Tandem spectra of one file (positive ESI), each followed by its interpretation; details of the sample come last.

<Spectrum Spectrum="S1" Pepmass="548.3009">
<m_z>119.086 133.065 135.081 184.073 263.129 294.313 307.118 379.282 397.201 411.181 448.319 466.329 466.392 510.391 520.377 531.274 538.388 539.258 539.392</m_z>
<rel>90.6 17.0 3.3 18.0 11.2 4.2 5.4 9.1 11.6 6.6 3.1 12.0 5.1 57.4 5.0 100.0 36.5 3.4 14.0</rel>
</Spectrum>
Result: Ion C33H42NO6+, likely [M+NH4]+ of C33H38O6; structure open. A better scan would help confirm this. RT = 3.0 min.
Annotated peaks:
  119.086 C9H11+
  133.065 C9H9O+
  263.129 C15H19O4+
  307.118 C16H19O6+
  397.201 C24H29O5+
  411.181 C24H27O6+
  531.274 C33H39O6+

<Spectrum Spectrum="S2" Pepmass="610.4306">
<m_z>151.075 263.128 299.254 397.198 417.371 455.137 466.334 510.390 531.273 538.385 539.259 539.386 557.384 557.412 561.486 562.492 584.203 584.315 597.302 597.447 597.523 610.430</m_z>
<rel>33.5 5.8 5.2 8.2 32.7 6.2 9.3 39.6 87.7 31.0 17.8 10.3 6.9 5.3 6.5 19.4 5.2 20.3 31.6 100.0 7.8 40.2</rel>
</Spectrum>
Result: Ion formula C34H60NO8+; adduct and structure open. A better scan would help confirm this. Much of the strong signal is not assigned to this ion. RT = 3.0 min

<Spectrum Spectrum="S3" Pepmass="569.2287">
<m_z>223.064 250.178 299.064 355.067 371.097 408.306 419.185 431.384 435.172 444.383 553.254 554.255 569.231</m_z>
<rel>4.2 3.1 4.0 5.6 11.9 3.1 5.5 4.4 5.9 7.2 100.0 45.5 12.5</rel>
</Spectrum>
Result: Ion formula probably C33H38KO6+. Another ion of the same compound would help confirm this. Much of the strong signal is not assigned to this ion. RT = 3.1 min

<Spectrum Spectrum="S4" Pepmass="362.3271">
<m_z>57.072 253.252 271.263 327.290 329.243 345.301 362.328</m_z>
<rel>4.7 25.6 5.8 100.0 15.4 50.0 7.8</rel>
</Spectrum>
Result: Likely the lipid MG 17:0 (C20H40O4, [M+NH4]+). RT = 3.1 min.
Annotated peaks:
  253.252 C17H33O+
  271.263 C17H35O2+
  327.290 C20H39O3+
  345.301 C20H41O4+
  362.328 C20H44NO4+ (precursor)

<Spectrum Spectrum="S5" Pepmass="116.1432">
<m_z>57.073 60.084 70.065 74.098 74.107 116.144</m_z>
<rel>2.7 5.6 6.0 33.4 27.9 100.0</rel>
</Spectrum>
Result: Ion C7H18N+, likely [M+H]+ of C7H17N; structure open. RT = 3.2 min

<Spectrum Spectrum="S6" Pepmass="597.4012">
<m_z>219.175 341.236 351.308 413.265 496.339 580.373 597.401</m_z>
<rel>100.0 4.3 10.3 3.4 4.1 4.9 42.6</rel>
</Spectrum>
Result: [M+NH4]+ of C34H49N3O5; best candidate, uncertain: Cn1c(=O)n(Cc2cc(C(C)(C)C)c(O)c(C(C)(C)C)c2)c(=O)n(Cc2cc(C(C)(C)C)c(O)c(C(C)(C)C)c2)c1=O. RT = 3.2 min.
Annotated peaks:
  219.175 C15H23O+
  341.236 C20H29N4O+
  351.308 C26H39+
  496.339 C31H46NO4+
  580.373 C34H50N3O5+
  597.401 C34H53N4O5+ (precursor)
Chance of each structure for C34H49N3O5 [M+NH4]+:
  Cn1c(=O)n(Cc2cc(C(C)(C)C)c(O)c(C(C)(C)C)c2)c(=O)n(Cc2cc(C(C)(C)C)c(O)c(C(C)(C)C)c2)c1=O: 63%
  other: 37%

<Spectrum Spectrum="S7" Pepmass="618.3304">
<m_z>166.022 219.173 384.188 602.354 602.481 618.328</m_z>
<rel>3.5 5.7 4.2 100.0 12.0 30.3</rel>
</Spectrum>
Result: Ion formula probably C34H49KN3O5+. Another ion of the same compound would help confirm this. Much of the strong signal is not assigned to this ion. RT = 3.2 min

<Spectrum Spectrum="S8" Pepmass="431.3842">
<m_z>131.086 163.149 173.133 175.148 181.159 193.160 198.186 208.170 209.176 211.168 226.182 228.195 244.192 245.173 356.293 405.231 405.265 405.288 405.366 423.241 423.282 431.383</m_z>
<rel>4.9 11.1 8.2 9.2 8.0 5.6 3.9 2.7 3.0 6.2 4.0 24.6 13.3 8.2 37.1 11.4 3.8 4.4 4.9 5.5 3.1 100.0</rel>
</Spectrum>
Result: By mass alone: 173.133 C13H17+, 163.149 C12H19+, 131.086 C10H11+. Tentative formulas, best first: C24H51N2O4+, score 0.23. RT = 3.4 min

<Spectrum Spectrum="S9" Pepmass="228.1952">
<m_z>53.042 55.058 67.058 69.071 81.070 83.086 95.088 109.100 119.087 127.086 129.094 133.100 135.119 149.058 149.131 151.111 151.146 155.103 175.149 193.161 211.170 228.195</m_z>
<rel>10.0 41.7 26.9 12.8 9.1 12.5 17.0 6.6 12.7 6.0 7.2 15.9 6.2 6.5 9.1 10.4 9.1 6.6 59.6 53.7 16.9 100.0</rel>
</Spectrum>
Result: Precursor loses NH3 to 211.170. By mass alone: 83.086 C6H11+, 81.070 C6H9+, 69.071 C5H9+. RT = 3.4 min

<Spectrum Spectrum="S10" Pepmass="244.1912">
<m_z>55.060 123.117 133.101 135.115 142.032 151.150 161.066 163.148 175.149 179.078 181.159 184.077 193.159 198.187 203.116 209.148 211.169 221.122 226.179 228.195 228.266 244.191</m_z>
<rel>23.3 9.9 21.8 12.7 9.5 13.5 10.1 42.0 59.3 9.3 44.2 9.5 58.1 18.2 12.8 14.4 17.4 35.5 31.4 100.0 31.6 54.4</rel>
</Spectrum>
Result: Ion formula C13H26NO3+; adduct and structure open. RT = 3.4 min

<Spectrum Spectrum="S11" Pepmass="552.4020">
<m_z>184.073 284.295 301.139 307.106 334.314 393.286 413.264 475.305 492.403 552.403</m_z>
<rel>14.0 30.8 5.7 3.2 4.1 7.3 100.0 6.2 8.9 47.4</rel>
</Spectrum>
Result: Ion formula probably C28H59NO7P+. RT = 3.5 min.
Annotated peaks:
  184.073 C5H15NO4P+
  284.295 C18H38NO+
  301.139 C11H26O7P+
  413.264 C19H42O7P+
  552.403 C28H59NO7P+ (precursor)
Chance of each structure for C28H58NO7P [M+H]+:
  CC(C)CCCCCCCCCCCCCC(C)CC(=O)OCC(O)COP(=O)([O-])OCC[N+](C)(C)C: 6%
  other: 94%

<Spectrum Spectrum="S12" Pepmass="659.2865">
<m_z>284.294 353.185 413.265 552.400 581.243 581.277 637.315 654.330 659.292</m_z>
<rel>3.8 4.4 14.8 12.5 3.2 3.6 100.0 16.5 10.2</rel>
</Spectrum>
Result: Ion formula probably C33H50NaO8P2+. Much of the strong signal is not assigned to this ion. RT = 3.5 min

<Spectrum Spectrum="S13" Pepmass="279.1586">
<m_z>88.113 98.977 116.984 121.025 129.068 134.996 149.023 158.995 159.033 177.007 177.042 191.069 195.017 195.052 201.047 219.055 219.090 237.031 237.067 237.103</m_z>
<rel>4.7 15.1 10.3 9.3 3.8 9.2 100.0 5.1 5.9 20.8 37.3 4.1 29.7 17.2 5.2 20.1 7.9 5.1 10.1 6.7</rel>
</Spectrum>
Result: Ion C16H23O4+, likely [M+H]+ of C16H22O4; structure open. RT = 3.5 min

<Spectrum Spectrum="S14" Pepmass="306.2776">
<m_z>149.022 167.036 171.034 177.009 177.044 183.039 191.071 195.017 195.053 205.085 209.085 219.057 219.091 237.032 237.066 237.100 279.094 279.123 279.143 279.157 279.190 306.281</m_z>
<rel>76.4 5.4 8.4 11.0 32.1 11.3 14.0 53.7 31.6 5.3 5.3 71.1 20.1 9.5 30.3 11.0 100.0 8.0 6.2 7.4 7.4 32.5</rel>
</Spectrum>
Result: Ion formula probably C18H37NNaO+. Another ion of the same compound would help confirm this. Much of the strong signal is not assigned to this ion. RT = 3.5 min

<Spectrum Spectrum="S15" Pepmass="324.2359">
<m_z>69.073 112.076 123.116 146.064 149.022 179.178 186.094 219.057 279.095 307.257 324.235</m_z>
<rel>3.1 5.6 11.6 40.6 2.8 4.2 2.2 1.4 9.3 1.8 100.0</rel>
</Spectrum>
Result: Tentative formulas, best first: C19H34NOS+, score 0.16. RT = 3.6 min

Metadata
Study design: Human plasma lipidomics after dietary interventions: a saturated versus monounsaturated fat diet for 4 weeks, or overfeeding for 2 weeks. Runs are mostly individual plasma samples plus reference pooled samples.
Run type: pooled QC
Data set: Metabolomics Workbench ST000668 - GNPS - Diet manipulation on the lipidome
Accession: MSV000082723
